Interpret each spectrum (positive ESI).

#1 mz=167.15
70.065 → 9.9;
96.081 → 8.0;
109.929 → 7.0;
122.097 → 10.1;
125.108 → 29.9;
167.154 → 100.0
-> Not annotated. Retention 23.4 min.

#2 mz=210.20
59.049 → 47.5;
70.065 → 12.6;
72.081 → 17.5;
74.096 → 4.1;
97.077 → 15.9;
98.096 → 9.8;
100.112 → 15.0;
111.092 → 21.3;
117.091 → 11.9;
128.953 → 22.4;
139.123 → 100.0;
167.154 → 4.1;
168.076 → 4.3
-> Not annotated. Retention 23.4 min.

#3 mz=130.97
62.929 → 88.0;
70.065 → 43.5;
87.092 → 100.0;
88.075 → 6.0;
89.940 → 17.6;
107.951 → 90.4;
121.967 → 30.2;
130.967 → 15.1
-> Reads as inorganic or metal-containing ion. Retention 23.4 min.

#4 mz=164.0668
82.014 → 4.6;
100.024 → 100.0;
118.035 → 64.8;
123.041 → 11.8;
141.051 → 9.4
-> Reads as magnesium adduct ion (MgC6H10N3O+). Retention 23.4 min.

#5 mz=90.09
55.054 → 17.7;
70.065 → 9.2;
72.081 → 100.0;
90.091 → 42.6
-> Fragments with one fitting formula: 72.081 C4H10N+. Retention 23.4 min.

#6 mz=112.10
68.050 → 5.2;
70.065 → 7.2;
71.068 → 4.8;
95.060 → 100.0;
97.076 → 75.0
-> Fragments with one fitting formula: 97.076 C5H9N2+, 70.065 C4H8N+, 68.050 C4H6N+. Retention 23.4 min.

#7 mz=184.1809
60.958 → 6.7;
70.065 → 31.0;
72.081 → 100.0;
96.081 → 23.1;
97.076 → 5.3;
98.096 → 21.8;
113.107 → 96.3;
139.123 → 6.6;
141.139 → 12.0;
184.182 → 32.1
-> Fragments with one fitting formula: 141.139 C8H17N2+, 139.123 C8H15N2+, 113.107 C6H13N2+, 98.096 C6H12N+, 97.076 C5H9N2+, 96.081 C6H10N+, 72.081 C4H10N+, 70.065 C4H8N+. Retention 23.4 min.

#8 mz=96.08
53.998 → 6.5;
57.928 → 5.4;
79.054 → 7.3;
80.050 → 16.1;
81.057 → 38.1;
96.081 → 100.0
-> Fragments with one fitting formula: 80.050 C5H6N+, 79.054 C6H7+. Retention 23.4 min.

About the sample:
Source: Homo sapiens
Instrument: Q Exactive
Material: urine
Extract: chloroform/methanol/water (1:3:1)
Method: pHILIC, Q Exactive, positive mode MS/MS
Clinical group: resistant hypertension patients
Smoking: ExSmoker
Project: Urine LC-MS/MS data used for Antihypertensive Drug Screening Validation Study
